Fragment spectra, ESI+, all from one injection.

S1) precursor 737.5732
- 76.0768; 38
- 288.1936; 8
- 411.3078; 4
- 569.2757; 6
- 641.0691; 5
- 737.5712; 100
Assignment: Tentative composition C42H82NaO6S+. This ion alone may not settle the call. Observed at 7.4 min.

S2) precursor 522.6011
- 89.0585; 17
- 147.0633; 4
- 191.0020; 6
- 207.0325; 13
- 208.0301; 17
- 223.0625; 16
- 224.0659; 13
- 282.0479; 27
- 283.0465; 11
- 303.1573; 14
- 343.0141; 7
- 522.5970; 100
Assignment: Ion formula C36H76N+; adduct and structure open. Observed at 7.6 min.

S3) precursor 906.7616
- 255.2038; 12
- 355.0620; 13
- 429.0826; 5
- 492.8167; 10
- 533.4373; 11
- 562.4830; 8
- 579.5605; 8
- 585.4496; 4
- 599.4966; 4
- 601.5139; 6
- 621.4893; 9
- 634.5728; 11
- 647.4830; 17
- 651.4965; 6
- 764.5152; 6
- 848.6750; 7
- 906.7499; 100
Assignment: Tentative composition C58H100NO6+. Observed at 7.7 min.

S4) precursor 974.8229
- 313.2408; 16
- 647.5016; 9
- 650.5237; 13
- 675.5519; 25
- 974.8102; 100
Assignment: Tentative composition C63H108NO6+. Observed at 7.9 min.
Annotated peaks: m/z 313.2408 C21H31NO+•; m/z 647.5016 C43H67O4+; m/z 650.5237 C43H70O4+•; m/z 675.5519 C42H75O6+; m/z 974.8102 C63H108NO6+ precursor

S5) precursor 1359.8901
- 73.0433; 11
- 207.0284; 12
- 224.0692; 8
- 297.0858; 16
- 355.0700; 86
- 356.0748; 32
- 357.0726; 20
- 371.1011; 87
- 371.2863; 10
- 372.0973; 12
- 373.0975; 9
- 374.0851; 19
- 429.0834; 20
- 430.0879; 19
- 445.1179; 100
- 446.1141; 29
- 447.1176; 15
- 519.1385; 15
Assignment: Likely siloxane background ion. A better scan would help confirm this. Observed at 7.9 min.

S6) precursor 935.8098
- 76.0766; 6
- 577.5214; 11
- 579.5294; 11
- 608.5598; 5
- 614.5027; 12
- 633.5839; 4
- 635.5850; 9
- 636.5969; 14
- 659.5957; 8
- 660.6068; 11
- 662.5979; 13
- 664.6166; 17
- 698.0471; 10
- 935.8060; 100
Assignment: Tentative composition C61H107O6+. A better scan would help confirm this. Observed at 8.1 min.

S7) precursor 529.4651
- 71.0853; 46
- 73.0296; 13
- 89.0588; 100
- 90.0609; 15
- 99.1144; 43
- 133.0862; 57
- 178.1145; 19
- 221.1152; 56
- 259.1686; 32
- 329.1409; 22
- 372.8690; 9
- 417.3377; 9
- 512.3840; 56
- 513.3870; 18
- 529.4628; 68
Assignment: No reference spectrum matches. No formula scored well. Fragments with one fitting formula: 133.0862 C6H13O3+, 89.0588 C4H9O2+, 71.0853 C5H11+. Observed at 8.6 min.

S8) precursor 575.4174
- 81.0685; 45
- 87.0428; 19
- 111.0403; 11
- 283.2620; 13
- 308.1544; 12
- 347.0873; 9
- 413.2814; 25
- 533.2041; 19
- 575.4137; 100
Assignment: Ion formula C29H60NaO9+; adduct and structure open. This ion alone may not settle the call. Observed at 8.6 min.

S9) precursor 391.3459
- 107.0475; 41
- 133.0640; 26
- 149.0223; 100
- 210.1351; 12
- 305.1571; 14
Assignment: Tentative composition C22H47O5+. This ion alone may not settle the call. Observed at 8.9 min.

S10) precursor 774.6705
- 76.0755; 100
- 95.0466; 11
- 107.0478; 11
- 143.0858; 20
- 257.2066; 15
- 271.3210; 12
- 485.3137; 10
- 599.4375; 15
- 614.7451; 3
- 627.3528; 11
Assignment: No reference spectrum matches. No formula scored well. Fragments with one fitting formula: 143.0858 C11H11+, 76.0755 C3H10NO+. Observed at 9.0 min.

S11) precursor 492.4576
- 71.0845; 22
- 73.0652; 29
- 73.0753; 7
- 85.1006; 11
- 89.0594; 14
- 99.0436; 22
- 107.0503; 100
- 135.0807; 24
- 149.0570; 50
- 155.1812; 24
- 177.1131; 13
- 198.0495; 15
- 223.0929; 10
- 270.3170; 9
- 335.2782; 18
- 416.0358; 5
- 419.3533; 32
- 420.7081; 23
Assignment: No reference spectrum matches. No formula scored well. Fragments with one fitting formula: 135.0807 C9H11O+, 89.0594 C4H9O2+, 85.1006 C6H13+, 73.0753 C3H9N2+, 73.0652 C4H9O+, 71.0845 C5H11+. Observed at 9.0 min.

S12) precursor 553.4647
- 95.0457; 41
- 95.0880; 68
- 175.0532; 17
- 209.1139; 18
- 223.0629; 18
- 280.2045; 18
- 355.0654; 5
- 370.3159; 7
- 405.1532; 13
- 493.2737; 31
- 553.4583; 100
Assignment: Ion formula C35H62NaO3+; adduct and structure open. This ion alone may not settle the call. Observed at 9.0 min.

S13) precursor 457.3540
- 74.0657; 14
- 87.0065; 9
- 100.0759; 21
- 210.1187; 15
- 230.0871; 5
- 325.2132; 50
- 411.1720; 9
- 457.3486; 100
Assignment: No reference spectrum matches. No formula scored well. Fragments with one fitting formula: 100.0759 C5H10NO+, 87.0065 C3H3O3+. Observed at 9.4 min.

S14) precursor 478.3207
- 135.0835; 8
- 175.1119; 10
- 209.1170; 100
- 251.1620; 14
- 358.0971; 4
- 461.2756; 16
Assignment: [M+NH4]+ of C27H40O6; a weak lead is CC(C)OCC(O)COc1ccc(C(C)(C)c2ccc(OCC(O)COC(C)C)cc2)cc1 or something close to it. Observed at 9.4 min.
Chance of each structure for C27H40O6 [M+NH4]+: 0.35 CC(C)OCC(O)COc1ccc(C(C)(C)c2ccc(OCC(O)COC(C)C)cc2)cc1; 0.65 not listed
Annotated peaks: m/z 175.1119 C12H15O+; m/z 209.1170 C12H17O3+

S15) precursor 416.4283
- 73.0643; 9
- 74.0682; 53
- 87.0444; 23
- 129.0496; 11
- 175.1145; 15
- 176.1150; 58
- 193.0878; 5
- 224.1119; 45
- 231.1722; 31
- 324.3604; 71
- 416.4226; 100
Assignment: Tentative composition C29H54N+. Some main peaks are unassigned, so the spectrum may be mixed. Observed at 9.5 min.

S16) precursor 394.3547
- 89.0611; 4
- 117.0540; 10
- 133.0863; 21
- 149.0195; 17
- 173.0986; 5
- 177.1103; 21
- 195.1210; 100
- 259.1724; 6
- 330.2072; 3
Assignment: Tentative composition C21H48NO5+. This spectrum alone may not be enough to confirm it. Observed at 9.7 min.

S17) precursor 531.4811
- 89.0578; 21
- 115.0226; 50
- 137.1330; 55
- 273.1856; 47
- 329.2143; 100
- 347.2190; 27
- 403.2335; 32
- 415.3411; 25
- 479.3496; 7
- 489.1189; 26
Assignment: Tentative composition C35H63O3+. This ion alone may not settle the call. Some main peaks are unassigned, so the spectrum may be mixed. Observed at 10.0 min.

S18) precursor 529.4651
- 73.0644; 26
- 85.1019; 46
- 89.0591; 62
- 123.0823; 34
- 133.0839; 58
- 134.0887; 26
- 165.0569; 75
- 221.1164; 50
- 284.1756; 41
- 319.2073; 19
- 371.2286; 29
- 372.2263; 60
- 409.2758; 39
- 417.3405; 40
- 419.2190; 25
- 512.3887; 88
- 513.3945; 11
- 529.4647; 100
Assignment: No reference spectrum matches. No formula scored well. Fragments with one fitting formula: 89.0591 C4H9O2+, 85.1019 C6H13+. Observed at 10.1 min.

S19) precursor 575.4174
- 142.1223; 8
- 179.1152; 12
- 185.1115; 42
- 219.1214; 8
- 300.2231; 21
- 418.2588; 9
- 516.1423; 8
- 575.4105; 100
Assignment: Tentative composition C29H60NaO9+. This ion alone may not settle the call. Observed at 10.3 min.

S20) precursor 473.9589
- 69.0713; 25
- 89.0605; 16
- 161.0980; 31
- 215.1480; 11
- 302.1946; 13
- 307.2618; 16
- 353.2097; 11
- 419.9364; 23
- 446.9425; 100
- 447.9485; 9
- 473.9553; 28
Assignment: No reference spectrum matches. No formula scored well. Neutral losses: HCN to 446.9425. Fragments with one fitting formula: 89.0605 C4H9O2+. Observed at 10.4 min.

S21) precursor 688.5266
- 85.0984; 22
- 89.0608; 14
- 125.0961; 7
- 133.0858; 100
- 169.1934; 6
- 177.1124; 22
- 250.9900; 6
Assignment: [M+NH4]+ of C34H70O12; a weak lead is CCCCCCCCCCCCOCCOCCOCCOCCOCCOCCOCCOCCOCCOCCOCCO or something close to it. Class: Organooxygen compounds. Observed at 10.4 min.
Chance of each structure for C34H70O12 [M+NH4]+: 0.53 CCCCCCCCCCCCOCCOCCOCCOCCOCCOCCOCCOCCOCCOCCOCCO; 0.47 not listed
Annotated peaks: m/z 125.0961 C8H13O+; m/z 133.0858 C6H13O3+; m/z 177.1124 C8H17O4+

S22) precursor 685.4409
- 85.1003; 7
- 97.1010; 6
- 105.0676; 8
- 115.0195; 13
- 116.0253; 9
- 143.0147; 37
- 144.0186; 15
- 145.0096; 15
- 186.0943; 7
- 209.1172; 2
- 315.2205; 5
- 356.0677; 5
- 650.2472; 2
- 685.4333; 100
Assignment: Tentative composition C42H63NaO4P+. This ion alone may not settle the call. Observed at 10.4 min.

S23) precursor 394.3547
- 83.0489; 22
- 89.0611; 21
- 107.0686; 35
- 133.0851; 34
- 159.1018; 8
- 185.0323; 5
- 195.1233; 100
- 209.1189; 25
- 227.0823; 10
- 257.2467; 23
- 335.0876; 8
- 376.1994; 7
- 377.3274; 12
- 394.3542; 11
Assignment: Tentative composition C21H48NO5+. This spectrum alone may not be enough to confirm it. Observed at 10.5 min.
Chance of each structure for C21H44O5 [M+NH4]+: 0.10 2-[2-[2-(2-tridecoxyethoxy)ethoxy]ethoxy]ethanol, CCCCCCCCCCCCCOCCOCCOCCOCCO; 0.90 not listed
Annotated peaks: m/z 83.0489 C5H7O+; m/z 159.1018 C8H15O3+; m/z 195.1233 C8H19O5+ (C13H29N lost); m/z 377.3274 C21H45O5+ (NH3 lost); m/z 394.3542 C21H48NO5+ precursor

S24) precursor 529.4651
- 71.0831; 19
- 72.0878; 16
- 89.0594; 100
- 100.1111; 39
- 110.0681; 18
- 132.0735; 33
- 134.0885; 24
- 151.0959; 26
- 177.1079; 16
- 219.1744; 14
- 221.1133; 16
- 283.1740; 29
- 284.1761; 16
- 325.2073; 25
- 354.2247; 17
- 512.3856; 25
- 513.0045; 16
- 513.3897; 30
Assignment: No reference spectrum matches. No formula scored well. Fragments with one fitting formula: 100.1111 C6H14N+, 89.0594 C4H9O2+. Observed at 10.6 min.

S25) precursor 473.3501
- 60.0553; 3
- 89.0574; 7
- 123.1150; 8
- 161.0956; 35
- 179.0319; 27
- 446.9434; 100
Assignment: Tentative composition C24H50NaO7+. This ion alone may not settle the call. Observed at 10.7 min.

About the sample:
Acquired on: 6560 Q-TOF LC/MS
Study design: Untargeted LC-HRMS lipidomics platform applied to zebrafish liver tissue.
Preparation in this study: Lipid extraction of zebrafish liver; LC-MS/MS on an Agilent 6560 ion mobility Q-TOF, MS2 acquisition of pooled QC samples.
Run type: pooled QC
Dataset: Lipidomics of zebrafish liver tissues
Tags: lipidomics
